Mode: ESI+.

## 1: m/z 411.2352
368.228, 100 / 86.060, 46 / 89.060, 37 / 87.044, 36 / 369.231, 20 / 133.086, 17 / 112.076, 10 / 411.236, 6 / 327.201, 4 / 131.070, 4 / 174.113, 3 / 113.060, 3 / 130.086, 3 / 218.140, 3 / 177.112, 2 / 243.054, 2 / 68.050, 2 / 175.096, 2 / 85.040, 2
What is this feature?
Precursor loses HNCO to 368.228. By mass alone: 89.060 C4H9O2+, 87.044 C4H7O2+, 86.060 C4H8NO+. Often a marker: 89.060 (polyethylene glycol unit); isomers are possible. Elutes at 1.7 min.

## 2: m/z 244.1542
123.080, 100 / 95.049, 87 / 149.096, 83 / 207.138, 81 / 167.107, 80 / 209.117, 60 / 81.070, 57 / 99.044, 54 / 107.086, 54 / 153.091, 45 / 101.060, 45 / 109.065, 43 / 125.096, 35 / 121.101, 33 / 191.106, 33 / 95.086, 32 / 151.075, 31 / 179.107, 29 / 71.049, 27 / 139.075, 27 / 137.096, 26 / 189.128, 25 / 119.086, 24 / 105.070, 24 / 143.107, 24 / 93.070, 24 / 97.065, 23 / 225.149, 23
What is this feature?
Ion C12H22NO4+, likely [M+NH4]+ of C12H18O4; structure open. Elutes at 1.8 min.

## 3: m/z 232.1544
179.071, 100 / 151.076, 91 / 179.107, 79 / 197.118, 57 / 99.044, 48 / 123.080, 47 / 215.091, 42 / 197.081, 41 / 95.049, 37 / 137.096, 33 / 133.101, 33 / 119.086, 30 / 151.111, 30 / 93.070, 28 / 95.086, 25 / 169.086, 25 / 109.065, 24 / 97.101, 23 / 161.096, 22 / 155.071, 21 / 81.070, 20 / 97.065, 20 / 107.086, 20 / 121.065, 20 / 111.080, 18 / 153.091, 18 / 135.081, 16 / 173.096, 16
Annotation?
Ion C11H22NO4+, likely [M+NH4]+ of C11H18O4; structure open. Elutes at 1.8 min.

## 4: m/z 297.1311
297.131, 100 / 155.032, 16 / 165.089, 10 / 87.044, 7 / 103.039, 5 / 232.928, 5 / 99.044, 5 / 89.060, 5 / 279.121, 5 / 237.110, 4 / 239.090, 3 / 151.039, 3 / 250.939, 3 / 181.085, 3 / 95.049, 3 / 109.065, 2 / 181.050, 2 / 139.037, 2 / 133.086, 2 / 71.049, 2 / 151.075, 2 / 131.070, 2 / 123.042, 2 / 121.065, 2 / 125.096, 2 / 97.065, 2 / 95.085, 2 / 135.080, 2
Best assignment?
Ion C13H22NaO6+, likely [M+Na]+ of C13H22O6; structure open. Elutes at 1.8 min.

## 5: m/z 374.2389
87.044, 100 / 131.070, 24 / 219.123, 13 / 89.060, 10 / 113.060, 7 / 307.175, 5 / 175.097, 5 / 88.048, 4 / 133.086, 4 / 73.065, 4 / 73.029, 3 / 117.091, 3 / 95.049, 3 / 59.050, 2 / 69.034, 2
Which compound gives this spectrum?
Tentative composition C15H36NO9+. Elutes at 1.8 min.
Chance of each structure for C15H32O9 [M+NH4]+: COC(O)COCCOCCOCCOCCOCCOCCO (41%) | other (59%)

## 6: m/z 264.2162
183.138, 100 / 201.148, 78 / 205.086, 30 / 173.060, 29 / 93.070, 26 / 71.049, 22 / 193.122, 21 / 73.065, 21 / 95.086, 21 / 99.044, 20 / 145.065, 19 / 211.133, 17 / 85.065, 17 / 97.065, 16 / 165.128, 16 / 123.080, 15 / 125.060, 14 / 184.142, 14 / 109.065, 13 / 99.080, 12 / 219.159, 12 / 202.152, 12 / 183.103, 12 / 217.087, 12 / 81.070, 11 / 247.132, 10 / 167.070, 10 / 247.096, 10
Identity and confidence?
Ion C13H30NO4+, likely [M+NH4]+ of C13H26O4; structure open. Elutes at 1.8 min.

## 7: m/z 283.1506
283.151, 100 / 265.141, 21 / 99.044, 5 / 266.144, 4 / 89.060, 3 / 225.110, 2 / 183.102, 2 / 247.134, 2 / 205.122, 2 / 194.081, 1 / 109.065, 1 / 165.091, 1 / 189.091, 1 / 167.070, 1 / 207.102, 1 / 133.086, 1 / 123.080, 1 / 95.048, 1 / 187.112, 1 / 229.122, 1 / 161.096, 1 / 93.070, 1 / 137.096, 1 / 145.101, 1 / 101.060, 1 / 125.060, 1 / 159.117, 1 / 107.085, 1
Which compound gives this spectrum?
Tentative composition C13H24NaO5+. A better scan would help confirm this. Elutes at 1.8 min.

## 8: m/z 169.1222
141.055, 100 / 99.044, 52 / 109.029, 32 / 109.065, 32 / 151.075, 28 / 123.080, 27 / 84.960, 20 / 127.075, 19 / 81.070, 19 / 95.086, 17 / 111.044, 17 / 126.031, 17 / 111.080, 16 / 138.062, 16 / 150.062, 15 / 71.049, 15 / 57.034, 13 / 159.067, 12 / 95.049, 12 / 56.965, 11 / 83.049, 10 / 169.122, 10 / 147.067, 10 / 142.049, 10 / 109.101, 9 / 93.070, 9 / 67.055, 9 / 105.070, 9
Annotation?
Ion C10H17O2+, likely [M+H]+ of C10H16O2; structure open. Elutes at 1.8 min.

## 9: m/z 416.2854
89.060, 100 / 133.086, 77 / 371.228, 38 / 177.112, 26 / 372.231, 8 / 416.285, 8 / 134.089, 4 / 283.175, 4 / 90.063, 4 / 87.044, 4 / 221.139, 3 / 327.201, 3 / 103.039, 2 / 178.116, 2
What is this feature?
Ion C18H42NO9+, likely [M+NH4]+ of C18H38O9; structure open. Likely class: Organooxygen compounds. Elutes at 1.8 min.
Chance of each structure for C18H38O9 [M+NH4]+: 3,6,9,12,15,18,21,24-octaoxahexacosan-1-ol, CCOCCOCCOCCOCCOCCOCCOCCOCCO (41%) | other (59%)

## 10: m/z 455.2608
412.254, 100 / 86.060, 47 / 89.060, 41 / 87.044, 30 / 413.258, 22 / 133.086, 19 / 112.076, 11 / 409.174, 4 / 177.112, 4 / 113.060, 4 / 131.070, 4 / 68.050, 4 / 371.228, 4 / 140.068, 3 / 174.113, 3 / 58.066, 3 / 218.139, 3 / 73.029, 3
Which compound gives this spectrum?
Ranked ion formulas (unconfirmed): C19H39N2O10+ (score 0.09, explains 87%). Precursor loses HNCO to 412.254. By mass alone: 89.060 C4H9O2+, 87.044 C4H7O2+, 86.060 C4H8NO+. Often a marker: 89.060 (polyethylene glycol unit); isomers are possible. Elutes at 1.8 min.

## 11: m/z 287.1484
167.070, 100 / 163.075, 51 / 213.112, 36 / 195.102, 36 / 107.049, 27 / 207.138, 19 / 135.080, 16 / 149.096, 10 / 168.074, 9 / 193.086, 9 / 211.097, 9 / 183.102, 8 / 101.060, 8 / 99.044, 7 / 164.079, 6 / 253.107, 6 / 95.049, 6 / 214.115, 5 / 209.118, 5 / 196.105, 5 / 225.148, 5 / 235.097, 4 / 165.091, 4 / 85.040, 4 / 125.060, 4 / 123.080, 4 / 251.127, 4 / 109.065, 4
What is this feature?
Ion C14H23O6+, likely [M+H]+ of C14H22O6; structure open. Elutes at 1.8 min.
Chance of each structure for C14H22O6 [M+H]+: COc1cc(CCCO)cc(OC)c1OC(CO)CO (14%) | other (86%)

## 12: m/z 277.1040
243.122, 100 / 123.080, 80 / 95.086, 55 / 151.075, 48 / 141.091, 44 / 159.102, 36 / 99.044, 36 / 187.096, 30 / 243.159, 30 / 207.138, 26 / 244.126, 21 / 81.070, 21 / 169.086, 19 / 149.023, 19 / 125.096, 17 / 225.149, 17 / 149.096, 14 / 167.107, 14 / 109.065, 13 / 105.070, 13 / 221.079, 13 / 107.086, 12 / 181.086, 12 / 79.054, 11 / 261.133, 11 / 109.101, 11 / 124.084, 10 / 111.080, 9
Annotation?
Ion C13H18NaO5+, likely [M+Na]+ of C13H18O5; structure open. Another ion of the same compound would help confirm this. Elutes at 1.8 min.

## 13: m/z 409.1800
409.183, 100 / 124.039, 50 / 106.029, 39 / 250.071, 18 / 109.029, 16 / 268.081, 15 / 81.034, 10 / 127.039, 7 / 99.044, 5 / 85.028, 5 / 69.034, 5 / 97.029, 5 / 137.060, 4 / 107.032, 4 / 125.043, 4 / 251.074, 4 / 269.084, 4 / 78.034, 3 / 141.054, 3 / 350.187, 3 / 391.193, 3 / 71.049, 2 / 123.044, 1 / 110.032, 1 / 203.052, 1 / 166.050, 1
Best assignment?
Tentative composition C19H30NaO8+. Elutes at 1.8 min.

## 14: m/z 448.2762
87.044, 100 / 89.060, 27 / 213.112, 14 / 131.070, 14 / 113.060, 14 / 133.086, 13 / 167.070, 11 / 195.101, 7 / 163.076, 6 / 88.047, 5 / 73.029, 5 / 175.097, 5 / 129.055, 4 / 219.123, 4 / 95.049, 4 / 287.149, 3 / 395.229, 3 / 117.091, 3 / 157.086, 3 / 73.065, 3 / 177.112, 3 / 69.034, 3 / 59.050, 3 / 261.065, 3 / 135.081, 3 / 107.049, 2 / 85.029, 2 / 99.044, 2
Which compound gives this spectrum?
Tentative composition C18H42NO11+. Another ion of the same compound would help confirm this. Elutes at 1.8 min.

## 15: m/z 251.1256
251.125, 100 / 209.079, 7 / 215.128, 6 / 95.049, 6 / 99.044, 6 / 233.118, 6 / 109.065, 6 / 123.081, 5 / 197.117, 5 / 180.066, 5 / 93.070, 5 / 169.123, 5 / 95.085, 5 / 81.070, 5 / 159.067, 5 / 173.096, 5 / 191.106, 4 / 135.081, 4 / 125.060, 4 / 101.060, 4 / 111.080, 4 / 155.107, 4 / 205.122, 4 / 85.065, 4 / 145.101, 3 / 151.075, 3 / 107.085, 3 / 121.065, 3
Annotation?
Ion C12H20NaO4+, likely [M+Na]+ of C12H20O4; structure open. A better scan would help confirm this. Elutes at 1.8 min.

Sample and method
Organism: Homo sapiens
Acquired on: Q Exactive
Time: day 8
Extract: ethanol-water (9:1)
Method: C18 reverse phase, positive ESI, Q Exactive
Material: oral cavity swab
